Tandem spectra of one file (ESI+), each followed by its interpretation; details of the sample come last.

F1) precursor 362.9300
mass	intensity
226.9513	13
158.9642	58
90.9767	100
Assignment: Likely salt cluster ion: C2H9O10SNa6+. Retention 11.6 min.

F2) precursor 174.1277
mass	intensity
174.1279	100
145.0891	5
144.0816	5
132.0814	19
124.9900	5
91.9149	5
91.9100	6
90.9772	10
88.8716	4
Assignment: [M+H]+ of C12H15N; best candidate, uncertain: 2,2,4-Trimethyl-1,2-dihydroquinoline, CC1=CC(C)(C)Nc2ccccc21. Retention 11.7 min.
Peaks: 132.0814 C9H10N+ (C3H6 lost); 144.0816 C10H10N+ (C2H6 lost); 145.0891 C10H11N+•; 174.1279 precursor
Ranked candidates for C12H15N [M+H]+: 0.51 2,2,4-Trimethyl-1,2-dihydroquinoline, CC1=CC(C)(C)Nc2ccccc21; 0.07 CC1Cc2cccc3c2N1C(C)C3; 0.04 6-(3-methylphenyl)-2,3,4,5-tetrahydropyridine, Cc1cccc(C2=NCCCC2)c1; 0.38 none of these

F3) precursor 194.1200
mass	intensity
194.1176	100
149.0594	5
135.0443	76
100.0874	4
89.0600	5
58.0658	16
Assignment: Likely formula C11H15NO2 ([M+H]+, ion C11H16NO2+). Retention 11.7 min.
Peaks: 58.0658 C3H8N+; 135.0443 C8H7O2+ (C3H9N lost); 149.0594 C9H9O2+ (C2H7N lost); 194.1176 precursor

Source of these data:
Species: Rattus norvegicus
Instrument: Q Exactive
Preparation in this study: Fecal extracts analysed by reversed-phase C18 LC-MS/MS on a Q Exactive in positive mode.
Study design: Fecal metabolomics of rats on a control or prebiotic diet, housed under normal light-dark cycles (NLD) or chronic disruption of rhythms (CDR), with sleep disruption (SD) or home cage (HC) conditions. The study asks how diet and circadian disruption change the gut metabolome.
Treatment: control diet
Material: feces
Setting: chronic disruption of rhythms
Title: ONR Primary - Rat - fecal
Tags: ONR, Stool, metabolomics, sleep, GNPS
